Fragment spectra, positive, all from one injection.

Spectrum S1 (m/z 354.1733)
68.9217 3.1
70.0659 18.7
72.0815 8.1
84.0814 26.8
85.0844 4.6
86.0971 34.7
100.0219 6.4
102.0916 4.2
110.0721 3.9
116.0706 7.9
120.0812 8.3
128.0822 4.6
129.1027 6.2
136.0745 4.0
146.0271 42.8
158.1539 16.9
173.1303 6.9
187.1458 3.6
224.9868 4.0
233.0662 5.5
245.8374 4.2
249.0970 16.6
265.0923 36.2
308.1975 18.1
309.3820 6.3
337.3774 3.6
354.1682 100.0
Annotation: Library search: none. Ranked ion formulas (unconfirmed): C18H28NO4S+ 0.59. The first would be C18H27NO4S as [M+H]+. Low-mass fragments fit 158.1539 C9H20NO+, 120.0812 C8H10N+, 86.0971 C5H12N+, 84.0814 C5H10N+, 72.0815 C4H10N+. Often a marker: 120.0812 (phenylalanine immonium), 86.0971 (leucine or isoleucine immonium), 84.0814 (lysine or pipecolate immonium); isomers are possible. Elutes at 2.2 min.

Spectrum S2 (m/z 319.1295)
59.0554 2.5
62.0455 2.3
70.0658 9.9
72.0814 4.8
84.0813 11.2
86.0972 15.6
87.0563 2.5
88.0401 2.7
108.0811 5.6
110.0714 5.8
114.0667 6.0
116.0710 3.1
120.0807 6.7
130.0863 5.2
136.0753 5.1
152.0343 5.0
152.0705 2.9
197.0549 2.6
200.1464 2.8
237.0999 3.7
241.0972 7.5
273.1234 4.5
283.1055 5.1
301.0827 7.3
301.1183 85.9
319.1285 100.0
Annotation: Tentative composition C16H19N2O5+. The call may need more than this one scan. Elutes at 2.2 min.

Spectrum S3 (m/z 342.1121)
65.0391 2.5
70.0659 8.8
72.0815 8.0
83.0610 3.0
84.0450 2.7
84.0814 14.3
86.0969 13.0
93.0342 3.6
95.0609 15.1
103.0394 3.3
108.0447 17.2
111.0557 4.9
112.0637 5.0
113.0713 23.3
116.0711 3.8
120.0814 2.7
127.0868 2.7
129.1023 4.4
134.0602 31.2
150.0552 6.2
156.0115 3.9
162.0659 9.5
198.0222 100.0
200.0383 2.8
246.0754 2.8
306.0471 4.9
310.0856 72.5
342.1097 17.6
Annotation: Likely formula C14H19N3O5S ([M+H]+, ion C14H20N3O5S+). Class: Benzene and substituted derivatives. Elutes at 2.2 min.

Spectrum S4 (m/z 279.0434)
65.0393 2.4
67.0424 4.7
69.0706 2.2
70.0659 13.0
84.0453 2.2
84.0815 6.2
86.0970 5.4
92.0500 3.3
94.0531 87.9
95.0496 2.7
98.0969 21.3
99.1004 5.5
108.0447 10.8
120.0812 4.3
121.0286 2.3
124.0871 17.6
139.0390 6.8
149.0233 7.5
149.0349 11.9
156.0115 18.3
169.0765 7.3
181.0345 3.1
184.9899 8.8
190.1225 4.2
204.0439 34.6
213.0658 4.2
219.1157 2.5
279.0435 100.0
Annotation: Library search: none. No formula scored well. Low-mass fragments fit 139.0390 C7H7O3+, 108.0447 C6H6NO+. Elutes at 2.2 min.

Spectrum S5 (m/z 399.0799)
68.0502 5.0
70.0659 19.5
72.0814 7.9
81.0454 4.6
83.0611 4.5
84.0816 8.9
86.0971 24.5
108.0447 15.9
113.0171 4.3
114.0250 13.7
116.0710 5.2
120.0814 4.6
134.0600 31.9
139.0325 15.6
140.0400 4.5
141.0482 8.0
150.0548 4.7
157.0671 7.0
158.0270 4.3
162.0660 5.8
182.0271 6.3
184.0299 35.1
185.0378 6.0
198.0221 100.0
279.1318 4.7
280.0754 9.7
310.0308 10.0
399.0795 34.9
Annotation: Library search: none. Ranked ion formulas (unconfirmed): C23H15N2O3S+ 0.46. Low-mass fragments fit 108.0447 C6H6NO+, 86.0971 C5H12N+, 84.0816 C5H10N+, 72.0814 C4H10N+, 70.0659 C4H8N+. Often a marker: 86.0971 (leucine or isoleucine immonium), 70.0659 (proline immonium); isomers are possible. Elutes at 2.2 min.

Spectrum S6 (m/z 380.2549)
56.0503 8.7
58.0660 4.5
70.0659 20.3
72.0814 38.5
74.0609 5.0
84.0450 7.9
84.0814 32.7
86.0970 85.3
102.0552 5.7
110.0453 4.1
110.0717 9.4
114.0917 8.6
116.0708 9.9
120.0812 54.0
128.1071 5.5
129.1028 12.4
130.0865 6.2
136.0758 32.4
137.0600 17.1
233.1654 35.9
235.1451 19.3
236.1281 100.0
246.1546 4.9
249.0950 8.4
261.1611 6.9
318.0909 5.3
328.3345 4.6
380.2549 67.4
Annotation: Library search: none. Ranked ion formulas (unconfirmed): C20H34N3O4+ 0.22. Low-mass fragments fit 136.0758 C8H10NO+, 120.0812 C8H10N+, 86.0970 C5H12N+, 84.0814 C5H10N+, 72.0814 C4H10N+. Often a marker: 136.0758 (tyrosine immonium), 120.0812 (phenylalanine immonium), 86.0970 (leucine or isoleucine immonium); isomers are possible. Elutes at 2.2 min.

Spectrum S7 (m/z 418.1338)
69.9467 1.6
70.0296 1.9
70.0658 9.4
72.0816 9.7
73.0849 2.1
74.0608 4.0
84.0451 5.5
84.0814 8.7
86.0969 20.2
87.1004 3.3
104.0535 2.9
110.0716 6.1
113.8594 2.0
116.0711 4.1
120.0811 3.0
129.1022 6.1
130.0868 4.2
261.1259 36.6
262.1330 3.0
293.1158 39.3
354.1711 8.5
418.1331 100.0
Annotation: Tentative composition C17H24NO11+. This ion alone may not settle the call. Elutes at 2.2 min.

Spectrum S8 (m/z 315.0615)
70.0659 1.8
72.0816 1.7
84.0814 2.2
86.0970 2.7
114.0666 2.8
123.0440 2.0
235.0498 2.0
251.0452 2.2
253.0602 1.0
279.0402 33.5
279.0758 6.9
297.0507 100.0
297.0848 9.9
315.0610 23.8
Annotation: Tentative composition C15H11N2O6+. Elutes at 2.2 min.

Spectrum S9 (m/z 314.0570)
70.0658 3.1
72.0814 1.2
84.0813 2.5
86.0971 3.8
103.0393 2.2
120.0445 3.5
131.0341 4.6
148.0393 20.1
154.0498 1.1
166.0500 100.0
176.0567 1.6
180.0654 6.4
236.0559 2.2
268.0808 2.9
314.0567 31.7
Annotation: Likely CC(=O)Nc1ccc(S(=O)(=O)Nc2ccccn2)cc1 (C13H13N3O3S, [M+Na]+). Class: Benzene and substituted derivatives. This ion alone may not settle the call. Elutes at 2.3 min.

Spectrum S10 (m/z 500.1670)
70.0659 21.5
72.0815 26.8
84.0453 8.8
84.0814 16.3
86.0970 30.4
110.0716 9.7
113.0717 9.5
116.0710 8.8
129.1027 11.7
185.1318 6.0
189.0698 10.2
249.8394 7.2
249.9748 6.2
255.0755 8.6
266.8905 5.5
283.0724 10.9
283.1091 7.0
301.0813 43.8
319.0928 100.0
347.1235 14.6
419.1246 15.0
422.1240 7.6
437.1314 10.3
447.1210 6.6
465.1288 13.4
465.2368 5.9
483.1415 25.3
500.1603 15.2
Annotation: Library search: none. Ranked ion formulas (unconfirmed): C24H26N3O9+ 0.47. Mass differences fit NH3 to 483.1415. Low-mass fragments fit 129.1027 C6H13N2O+, 86.0970 C5H12N+, 84.0814 C5H10N+, 72.0815 C4H10N+, 70.0659 C4H8N+. Often a marker: 86.0970 (leucine or isoleucine immonium), 84.0814 (lysine or pipecolate immonium), 70.0659 (proline immonium); isomers are possible. Elutes at 2.3 min.

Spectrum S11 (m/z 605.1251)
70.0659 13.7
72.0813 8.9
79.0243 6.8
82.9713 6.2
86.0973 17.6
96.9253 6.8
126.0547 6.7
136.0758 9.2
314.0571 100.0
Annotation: Ion formula C26H26N6NaO6S2+; adduct and structure open. This ion alone may not settle the call. Elutes at 2.3 min.

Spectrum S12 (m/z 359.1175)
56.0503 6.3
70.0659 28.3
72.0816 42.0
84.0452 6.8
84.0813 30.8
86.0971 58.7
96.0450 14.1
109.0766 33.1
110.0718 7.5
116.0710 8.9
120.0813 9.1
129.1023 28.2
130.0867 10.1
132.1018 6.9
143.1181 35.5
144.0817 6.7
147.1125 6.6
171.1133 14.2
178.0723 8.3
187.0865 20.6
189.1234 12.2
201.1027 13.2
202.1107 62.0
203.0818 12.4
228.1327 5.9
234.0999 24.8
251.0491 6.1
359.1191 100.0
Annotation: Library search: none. No formula scored well. Low-mass fragments fit 143.1181 C7H15N2O+, 129.1023 C6H13N2O+, 109.0766 C6H9N2+, 86.0971 C5H12N+, 84.0813 C5H10N+. Often a marker: 86.0971 (leucine or isoleucine immonium), 84.0813 (lysine or pipecolate immonium); isomers are possible. Elutes at 2.3 min.

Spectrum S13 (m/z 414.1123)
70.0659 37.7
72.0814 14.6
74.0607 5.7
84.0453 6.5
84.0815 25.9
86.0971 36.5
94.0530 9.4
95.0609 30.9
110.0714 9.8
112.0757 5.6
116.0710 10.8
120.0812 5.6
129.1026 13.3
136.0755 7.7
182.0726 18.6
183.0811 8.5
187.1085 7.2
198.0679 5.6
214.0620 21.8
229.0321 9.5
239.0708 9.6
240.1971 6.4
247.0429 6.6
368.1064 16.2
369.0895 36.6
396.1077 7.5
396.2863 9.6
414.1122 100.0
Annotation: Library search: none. Ranked ion formulas (unconfirmed): C20H20N3O5S+ 0.75. The first would be C20H19N3O5S as [M+H]+. Mass differences fit CH2O2 to 368.1064. Low-mass fragments fit 95.0609 C5H7N2+, 86.0971 C5H12N+, 84.0815 C5H10N+, 72.0814 C4H10N+, 70.0659 C4H8N+. Often a marker: 86.0971 (leucine or isoleucine immonium), 84.0815 (lysine or pipecolate immonium), 70.0659 (proline immonium); isomers are possible. Elutes at 2.3 min.

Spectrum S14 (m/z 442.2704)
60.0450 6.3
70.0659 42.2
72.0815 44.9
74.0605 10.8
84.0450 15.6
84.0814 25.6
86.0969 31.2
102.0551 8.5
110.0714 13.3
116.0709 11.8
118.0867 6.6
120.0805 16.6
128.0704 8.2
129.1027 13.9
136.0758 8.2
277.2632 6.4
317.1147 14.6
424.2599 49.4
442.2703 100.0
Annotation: Tentative composition C25H36N3O4+. This scan alone may not settle the call. Elutes at 2.3 min.

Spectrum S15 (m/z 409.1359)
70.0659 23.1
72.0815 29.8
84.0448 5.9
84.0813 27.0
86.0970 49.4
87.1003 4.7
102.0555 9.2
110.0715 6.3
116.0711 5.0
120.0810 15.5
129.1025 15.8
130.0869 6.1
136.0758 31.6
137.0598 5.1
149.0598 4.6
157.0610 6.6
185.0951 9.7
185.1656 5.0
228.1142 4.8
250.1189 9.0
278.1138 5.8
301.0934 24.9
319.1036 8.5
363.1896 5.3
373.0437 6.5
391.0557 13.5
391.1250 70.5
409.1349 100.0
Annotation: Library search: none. Ranked ion formulas (unconfirmed): C17H21N4O8+ 0.35. Mass differences fit H2O to 391.1250. Low-mass fragments fit 136.0758 C8H10NO+, 129.1025 C6H13N2O+, 86.0970 C5H12N+, 84.0813 C5H10N+, 72.0815 C4H10N+. Often a marker: 136.0758 (tyrosine immonium), 86.0970 (leucine or isoleucine immonium), 84.0813 (lysine or pipecolate immonium); isomers are possible. Elutes at 2.3 min.

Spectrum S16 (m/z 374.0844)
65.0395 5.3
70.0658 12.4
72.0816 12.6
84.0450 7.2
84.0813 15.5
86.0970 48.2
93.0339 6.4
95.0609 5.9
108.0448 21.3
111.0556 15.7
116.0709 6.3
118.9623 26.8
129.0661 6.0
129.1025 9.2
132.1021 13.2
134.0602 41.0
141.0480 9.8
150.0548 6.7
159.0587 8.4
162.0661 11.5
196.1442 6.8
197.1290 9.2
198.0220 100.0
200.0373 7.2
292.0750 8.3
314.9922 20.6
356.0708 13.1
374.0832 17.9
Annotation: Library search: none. Ranked ion formulas (unconfirmed): C14H20N3O5S2+ 0.15. Low-mass fragments fit 132.1021 C6H14NO2+, 111.0556 C5H7N2O+, 108.0448 C6H6NO+, 86.0970 C5H12N+, 84.0813 C5H10N+. Often a marker: 86.0970 (leucine or isoleucine immonium), 84.0813 (lysine or pipecolate immonium); isomers are possible. Elutes at 2.4 min.

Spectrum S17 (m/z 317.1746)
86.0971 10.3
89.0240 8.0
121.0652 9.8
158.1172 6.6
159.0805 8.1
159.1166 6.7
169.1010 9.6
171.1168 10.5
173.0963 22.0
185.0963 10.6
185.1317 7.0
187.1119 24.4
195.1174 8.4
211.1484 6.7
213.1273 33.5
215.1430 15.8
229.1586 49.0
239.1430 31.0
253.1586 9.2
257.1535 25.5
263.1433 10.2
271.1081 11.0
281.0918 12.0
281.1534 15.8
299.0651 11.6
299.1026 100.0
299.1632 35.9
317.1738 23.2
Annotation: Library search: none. No formula scored well. Mass differences fit 2 H2O to 281.1534, 3 H2O to 263.1433, C2H4O2 to 257.1535, C6H10O4 to 171.1168. Low-mass fragments fit 171.1168 C13H15+, 169.1010 C13H13+, 121.0652 C8H9O+, 89.0240 C3H5O3+, 86.0971 C5H12N+. Elutes at 2.4 min.

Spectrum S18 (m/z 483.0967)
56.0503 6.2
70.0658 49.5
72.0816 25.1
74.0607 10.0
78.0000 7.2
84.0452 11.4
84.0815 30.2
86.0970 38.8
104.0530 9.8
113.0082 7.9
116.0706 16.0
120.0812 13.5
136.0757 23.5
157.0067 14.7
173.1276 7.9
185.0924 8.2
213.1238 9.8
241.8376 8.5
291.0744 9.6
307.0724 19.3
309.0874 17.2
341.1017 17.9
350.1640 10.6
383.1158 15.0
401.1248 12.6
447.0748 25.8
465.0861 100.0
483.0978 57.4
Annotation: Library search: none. Ranked ion formulas (unconfirmed): C22H19N4O7S+ 0.27. Mass differences fit H2O to 465.0861. Low-mass fragments fit 136.0757 C8H10NO+, 116.0706 C5H10NO2+, 86.0970 C5H12N+, 84.0815 C5H10N+, 70.0658 C4H8N+. Often a marker: 136.0757 (tyrosine immonium), 86.0970 (leucine or isoleucine immonium), 84.0815 (lysine or pipecolate immonium); isomers are possible. Elutes at 2.4 min.

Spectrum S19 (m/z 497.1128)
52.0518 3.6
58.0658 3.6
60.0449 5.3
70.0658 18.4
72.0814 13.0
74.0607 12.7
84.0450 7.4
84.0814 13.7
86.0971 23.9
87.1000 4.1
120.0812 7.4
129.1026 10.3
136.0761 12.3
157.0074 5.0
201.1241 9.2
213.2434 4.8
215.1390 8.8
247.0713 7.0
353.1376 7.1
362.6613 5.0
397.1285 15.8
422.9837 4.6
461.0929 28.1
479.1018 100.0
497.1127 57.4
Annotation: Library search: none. Ranked ion formulas (unconfirmed): C23H21N4O7S+ 0.24. Mass differences fit 2 H2O to 461.0929. Low-mass fragments fit 86.0971 C5H12N+, 84.0814 C5H10N+, 74.0607 C3H8NO+, 72.0814 C4H10N+, 70.0658 C4H8N+. Often a marker: 86.0971 (leucine or isoleucine immonium), 70.0658 (proline immonium); isomers are possible. Elutes at 2.4 min.

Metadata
Organism or sample type: Homo sapiens
Mass spectrometer: Q Exactive
Sample: material: feces; treatment: anti-inflammatory diet; method: C18 reverse phase, ESI positive, Q Exactive; time: visit T3; extract: methanol-water (1:1); clinical group: rheumatoid arthritis
Study: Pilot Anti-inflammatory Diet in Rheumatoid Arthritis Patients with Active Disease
